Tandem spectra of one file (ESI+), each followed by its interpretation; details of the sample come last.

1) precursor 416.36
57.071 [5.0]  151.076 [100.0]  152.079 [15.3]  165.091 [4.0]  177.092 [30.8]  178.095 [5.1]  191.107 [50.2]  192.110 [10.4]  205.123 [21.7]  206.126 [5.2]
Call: Tentative composition C28H47O2+. What was isolated is the M+1 isotope of that ion. Observed at 474 s.

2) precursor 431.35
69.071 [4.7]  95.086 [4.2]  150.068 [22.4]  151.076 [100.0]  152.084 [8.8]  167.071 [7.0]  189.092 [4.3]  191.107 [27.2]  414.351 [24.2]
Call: By mass alone: 167.071 C9H11O3+, 151.076 C9H11O2+. Observed at 475 s.

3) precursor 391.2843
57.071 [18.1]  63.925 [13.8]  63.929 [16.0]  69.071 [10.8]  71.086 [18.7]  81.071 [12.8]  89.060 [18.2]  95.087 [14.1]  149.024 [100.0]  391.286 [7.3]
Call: No confident match or formula. Observed at 475 s.

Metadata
Source: Euphorbiaceae
MS platform: Q-Exactive Plus
Preparation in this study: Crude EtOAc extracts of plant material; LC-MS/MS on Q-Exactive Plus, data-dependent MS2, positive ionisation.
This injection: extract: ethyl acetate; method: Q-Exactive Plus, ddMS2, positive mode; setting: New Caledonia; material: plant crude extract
Data set: New Caledonian Euphorbiaceae part2
